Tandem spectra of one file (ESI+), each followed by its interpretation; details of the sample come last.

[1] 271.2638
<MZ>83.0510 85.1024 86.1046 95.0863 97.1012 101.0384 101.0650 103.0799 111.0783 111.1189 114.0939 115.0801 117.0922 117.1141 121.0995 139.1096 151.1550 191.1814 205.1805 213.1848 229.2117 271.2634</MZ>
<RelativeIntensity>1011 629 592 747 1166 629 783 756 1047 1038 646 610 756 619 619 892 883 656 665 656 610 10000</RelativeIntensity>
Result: Tentative composition C17H35O2+. Retention 470 s.

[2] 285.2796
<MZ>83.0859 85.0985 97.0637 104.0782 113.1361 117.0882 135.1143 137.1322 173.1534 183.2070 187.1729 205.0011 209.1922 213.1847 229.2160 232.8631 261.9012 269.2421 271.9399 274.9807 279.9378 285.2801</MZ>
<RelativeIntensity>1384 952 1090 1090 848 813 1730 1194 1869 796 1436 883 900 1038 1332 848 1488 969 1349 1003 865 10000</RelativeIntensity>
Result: Tentative composition C18H37O2+. A better scan would help confirm this. Retention 493 s.

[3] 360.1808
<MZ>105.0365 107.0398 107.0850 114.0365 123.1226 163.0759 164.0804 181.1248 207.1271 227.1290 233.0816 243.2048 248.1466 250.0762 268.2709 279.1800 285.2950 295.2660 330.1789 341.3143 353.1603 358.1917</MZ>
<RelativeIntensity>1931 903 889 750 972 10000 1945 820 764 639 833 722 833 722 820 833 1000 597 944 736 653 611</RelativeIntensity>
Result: Composition C20H26NO5+; not identified further. A better scan would help confirm this. Retention 491 s.
Peaks:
m/z 248.1466 C18H18N+
m/z 233.0816 C13H13O4+
m/z 227.1290 C12H19O4+
m/z 181.1248 C11H17O2+
m/z 163.0759 C10H11O2+
m/z 107.0850 C8H11+

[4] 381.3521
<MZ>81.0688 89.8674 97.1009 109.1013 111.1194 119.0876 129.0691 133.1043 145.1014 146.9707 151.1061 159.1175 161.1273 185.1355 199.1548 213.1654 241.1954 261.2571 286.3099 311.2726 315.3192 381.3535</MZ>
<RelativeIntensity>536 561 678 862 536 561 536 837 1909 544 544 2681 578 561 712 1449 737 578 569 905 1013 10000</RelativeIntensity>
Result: Tentative composition C28H45+. A better scan would help confirm this. Retention 492 s.

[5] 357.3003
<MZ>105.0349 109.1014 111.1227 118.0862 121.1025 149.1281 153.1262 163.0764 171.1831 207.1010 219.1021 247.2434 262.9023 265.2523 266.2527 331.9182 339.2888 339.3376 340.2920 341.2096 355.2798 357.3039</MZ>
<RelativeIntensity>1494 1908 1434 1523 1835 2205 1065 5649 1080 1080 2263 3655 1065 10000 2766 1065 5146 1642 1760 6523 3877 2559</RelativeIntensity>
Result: Tentative composition C21H41O4+. Retention 445 s.

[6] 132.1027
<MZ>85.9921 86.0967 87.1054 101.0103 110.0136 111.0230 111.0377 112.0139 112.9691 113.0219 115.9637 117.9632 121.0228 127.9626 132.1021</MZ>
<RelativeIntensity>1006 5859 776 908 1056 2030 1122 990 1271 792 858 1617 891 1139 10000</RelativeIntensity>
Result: Likely formula C6H13NO2 ([M+H]+, ion C6H14NO2+). Retention 448 s.

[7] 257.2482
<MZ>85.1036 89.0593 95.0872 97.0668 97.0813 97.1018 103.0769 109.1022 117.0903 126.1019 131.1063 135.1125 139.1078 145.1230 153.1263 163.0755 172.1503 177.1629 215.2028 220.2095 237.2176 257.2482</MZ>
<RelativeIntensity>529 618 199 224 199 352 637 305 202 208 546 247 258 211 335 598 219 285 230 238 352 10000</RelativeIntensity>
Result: Composition C16H33O2+; not identified further. Retention 460 s.

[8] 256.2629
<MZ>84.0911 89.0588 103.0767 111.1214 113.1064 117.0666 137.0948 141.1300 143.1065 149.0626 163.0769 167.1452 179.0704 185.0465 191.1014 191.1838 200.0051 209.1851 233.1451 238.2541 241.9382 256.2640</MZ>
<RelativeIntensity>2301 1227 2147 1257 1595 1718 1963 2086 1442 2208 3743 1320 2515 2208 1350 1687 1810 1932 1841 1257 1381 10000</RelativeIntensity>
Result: Losses from the precursor: H2O to 238.2541. Retention 475 s.

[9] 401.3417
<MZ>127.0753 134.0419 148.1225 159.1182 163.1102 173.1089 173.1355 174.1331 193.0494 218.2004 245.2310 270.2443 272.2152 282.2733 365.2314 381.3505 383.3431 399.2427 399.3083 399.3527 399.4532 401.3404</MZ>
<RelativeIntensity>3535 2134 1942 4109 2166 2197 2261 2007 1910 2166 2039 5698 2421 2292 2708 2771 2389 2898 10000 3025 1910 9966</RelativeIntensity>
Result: Tentative composition C27H45O2+. A better scan would help confirm this. Much of the strong signal is not assigned to this ion. Retention 495 s.

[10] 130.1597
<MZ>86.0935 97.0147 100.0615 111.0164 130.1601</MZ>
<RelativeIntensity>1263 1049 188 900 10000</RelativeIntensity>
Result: Tentative composition C8H20N+. Retention 476 s.

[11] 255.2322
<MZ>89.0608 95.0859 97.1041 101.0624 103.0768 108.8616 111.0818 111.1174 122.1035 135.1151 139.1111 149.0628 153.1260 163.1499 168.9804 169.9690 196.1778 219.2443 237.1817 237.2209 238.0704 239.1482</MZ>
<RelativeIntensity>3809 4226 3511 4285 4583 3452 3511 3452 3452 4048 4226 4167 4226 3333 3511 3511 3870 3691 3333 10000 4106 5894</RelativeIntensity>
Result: Tentative composition C16H31O2+. Much of the strong signal is not assigned to this ion. Retention 456 s.

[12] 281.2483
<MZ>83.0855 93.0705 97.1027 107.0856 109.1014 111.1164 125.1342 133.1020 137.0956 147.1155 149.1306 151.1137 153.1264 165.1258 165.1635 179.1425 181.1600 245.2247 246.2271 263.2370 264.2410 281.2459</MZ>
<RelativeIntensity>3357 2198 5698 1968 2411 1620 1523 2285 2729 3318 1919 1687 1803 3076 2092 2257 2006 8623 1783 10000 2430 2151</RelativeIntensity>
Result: Likely formula C18H32O2 ([M+H]+, ion C18H33O2+). Likely class: Fatty Acyls. Retention 448 s.
Peaks:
m/z 263.2370 C18H31O+ (H2O lost)
m/z 181.1600 C12H21O+
m/z 165.1635 C12H21+
m/z 151.1137 C10H15O+
m/z 137.0956 C9H13O+
m/z 133.1020 C10H13+
m/z 125.1342 C9H17+
m/z 111.1164 C8H15+
m/z 109.1014 C8H13+
m/z 107.0856 C8H11+
m/z 97.1027 C7H13+
m/z 93.0705 C7H9+
m/z 83.0855 C6H11+

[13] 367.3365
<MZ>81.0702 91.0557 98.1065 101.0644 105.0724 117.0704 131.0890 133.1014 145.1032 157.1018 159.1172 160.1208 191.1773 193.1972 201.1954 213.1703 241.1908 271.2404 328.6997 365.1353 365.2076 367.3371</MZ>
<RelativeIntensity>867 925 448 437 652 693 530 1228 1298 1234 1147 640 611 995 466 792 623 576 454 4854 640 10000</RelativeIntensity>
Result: Tentative composition C27H43+. A better scan would help confirm this. Retention 480 s.

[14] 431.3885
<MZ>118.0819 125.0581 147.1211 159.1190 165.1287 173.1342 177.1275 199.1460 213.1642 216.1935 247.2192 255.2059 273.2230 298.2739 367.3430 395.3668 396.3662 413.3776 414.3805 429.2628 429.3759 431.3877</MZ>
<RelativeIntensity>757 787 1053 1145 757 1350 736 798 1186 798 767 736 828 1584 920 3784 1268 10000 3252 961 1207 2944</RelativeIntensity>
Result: Likely formula C29H50O2 ([M+H]+, ion C29H51O2+). A better scan would help confirm this. Retention 478 s.
Peaks:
m/z 431.3877 C29H51O2+ precursor
m/z 413.3776 C29H49O+ (H2O lost)
m/z 395.3668 C29H47+ (2 H2O lost)
m/z 367.3430 C27H43+ (C2H8O2 lost)
m/z 273.2230 C19H29O+
m/z 213.1642 C16H21+
m/z 177.1275 C12H17O+
m/z 173.1342 C13H17+
m/z 165.1287 C11H17O+
m/z 159.1190 C12H15+
Structure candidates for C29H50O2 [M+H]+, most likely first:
Ikshusterol, CCC(CCC(C)C1CCC2C3C(O)C=C4CC(O)CCC4(C)C3CCC12C)C(C)C, p=0.15
Stigmast-4-ene-3,6-diol, CCC(CCC(C)C1CCC2C3CC(O)C4=CC(O)CCC4(C)C3CCC12C)C(C)C, p=0.10
CCC(CCC(C)C1CCC2C3CCC4CC(O)CCC4(C)C34OC4CC12C)C(C)C, p=0.05
not listed, p=0.70

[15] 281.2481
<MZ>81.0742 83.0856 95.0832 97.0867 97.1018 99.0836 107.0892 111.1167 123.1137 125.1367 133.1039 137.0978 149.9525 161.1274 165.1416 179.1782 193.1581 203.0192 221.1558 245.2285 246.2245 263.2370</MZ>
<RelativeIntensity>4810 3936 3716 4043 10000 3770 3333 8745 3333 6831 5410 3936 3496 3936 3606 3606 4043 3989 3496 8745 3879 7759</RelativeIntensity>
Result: Composition C18H33O2+; not identified further. Much of the strong signal is not assigned to this ion. Retention 453 s.

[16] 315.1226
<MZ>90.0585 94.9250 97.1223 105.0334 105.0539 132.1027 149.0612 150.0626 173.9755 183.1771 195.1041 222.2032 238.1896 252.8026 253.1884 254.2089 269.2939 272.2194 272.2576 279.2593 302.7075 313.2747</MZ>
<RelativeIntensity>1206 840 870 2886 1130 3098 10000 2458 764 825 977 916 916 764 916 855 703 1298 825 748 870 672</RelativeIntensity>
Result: Tentatively Diethylene glycol dibenzoate, O=C(OCCOCCOC(=O)c1ccccc1)c1ccccc1 (C18H18O5, [M+H]+). Retention 485 s.
Peaks:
m/z 195.1041 C11H15O3+
m/z 149.0612 C9H9O2+
m/z 105.0539 C4H9O3+
m/z 105.0334 C7H5O+
Structure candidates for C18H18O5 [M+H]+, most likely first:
Diethylene glycol dibenzoate, O=C(OCCOCCOC(=O)c1ccccc1)c1ccccc1, p=0.54
not listed, p=0.46

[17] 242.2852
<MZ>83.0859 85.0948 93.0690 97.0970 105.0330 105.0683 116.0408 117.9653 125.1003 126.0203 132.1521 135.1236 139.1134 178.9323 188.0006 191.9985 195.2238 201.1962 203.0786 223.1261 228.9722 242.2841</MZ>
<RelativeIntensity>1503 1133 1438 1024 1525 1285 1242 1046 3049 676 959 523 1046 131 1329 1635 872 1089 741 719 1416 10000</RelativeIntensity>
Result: Tentative composition C16H36N+. A better scan would help confirm this. Retention 454 s.

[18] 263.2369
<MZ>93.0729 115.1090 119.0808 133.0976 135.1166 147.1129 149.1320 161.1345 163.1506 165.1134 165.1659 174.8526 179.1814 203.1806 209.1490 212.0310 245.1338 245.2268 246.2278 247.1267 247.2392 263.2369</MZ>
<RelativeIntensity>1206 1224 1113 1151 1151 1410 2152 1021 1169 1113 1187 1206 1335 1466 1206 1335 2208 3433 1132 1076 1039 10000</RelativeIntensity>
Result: Tentative composition C18H31O+. Retention 448 s.

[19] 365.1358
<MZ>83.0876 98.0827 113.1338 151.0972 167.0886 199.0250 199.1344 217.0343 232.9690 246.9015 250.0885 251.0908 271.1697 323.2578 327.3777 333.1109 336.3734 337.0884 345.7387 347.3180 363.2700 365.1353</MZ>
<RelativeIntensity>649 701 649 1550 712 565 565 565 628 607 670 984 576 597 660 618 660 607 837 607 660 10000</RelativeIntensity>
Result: Tentative composition C20H22NaO5+. This ion alone may not settle the call. Retention 445 s.

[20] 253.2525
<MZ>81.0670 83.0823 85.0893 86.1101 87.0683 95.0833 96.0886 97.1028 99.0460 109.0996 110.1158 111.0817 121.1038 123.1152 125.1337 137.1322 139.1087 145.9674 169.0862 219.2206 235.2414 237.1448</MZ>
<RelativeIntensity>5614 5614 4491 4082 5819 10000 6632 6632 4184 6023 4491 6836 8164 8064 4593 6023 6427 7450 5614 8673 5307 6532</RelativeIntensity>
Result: Losses from the precursor: H2O to 235.2414. Small ions: 125.1337 C9H17+, 97.1028 C7H13+. Retention 472 s.

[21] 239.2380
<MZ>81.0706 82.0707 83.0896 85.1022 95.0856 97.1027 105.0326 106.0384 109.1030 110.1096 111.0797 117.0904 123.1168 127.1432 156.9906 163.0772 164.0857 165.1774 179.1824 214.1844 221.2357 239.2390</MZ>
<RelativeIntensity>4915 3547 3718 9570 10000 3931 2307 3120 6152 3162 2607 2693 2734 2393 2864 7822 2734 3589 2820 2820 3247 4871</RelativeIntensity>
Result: Tentative composition C16H31O+. Retention 462 s.

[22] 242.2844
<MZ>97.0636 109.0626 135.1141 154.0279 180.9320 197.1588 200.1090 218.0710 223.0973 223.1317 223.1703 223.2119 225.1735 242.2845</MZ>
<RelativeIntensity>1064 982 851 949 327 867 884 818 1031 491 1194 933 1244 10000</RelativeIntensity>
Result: Tentative composition C16H36N+. A better scan would help confirm this. Retention 468 s.

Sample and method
Species: Homo sapiens
Instrument: maXis
Preparation in this study: Swab samples, reversed-phase C18 column, positive ion mode LC-MS on a maXis qTOF instrument.
Material: swab, ear
Method: C18 column, positive mode, maXis
Data set: Surferbiome Morocco
Keywords: surferbiome, americangut
